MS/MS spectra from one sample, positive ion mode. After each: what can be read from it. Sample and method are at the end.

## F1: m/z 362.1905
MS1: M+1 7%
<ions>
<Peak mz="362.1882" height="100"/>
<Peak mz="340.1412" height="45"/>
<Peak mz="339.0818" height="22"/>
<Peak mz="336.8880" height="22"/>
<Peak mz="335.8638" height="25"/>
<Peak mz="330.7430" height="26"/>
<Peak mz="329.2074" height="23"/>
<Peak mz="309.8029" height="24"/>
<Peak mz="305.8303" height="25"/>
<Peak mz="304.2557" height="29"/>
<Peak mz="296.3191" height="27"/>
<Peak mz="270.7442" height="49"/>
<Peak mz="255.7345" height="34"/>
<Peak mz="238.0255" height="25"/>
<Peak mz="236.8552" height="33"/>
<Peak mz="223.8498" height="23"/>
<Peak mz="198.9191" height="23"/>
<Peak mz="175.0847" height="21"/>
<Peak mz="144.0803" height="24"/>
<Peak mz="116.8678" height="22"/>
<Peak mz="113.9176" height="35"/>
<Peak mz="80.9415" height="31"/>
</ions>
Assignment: Likely multiply charged ion. Another ion of the same compound would help confirm this. (p = 0.90). It comes off at 3.7 min. Collision energy 15.

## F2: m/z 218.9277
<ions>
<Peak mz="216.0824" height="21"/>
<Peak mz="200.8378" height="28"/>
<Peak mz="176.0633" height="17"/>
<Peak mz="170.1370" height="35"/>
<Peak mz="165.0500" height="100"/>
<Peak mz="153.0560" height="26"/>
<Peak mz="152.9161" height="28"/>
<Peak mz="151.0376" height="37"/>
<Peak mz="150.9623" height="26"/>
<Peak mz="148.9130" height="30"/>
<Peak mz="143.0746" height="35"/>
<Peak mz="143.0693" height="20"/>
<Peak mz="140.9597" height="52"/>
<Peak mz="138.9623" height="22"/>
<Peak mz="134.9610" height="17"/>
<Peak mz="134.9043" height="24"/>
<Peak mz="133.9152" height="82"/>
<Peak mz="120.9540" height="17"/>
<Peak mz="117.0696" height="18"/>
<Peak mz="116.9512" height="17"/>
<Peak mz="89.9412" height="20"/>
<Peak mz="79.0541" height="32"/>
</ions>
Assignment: Mass differences fit HPO3 to 138.9623. It comes off at 4.5 min. Collision energy 15.

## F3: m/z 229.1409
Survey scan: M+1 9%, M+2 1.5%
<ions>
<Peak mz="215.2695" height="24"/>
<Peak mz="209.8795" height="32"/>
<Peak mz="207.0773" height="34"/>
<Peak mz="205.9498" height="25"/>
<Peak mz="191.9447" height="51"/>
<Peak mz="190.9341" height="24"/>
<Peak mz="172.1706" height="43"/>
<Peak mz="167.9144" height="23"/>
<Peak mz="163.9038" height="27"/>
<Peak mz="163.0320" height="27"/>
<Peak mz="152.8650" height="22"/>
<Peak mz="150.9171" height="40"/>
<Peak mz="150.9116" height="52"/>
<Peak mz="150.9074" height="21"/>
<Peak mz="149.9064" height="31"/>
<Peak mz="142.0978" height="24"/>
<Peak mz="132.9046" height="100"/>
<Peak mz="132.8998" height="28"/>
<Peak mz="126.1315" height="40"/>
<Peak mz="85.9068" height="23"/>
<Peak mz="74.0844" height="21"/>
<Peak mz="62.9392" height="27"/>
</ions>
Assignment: No confident match or formula. It comes off at 5.2 min. Collision energy 15.

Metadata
Mass spectrometer: Waters SYNAPT G2-S
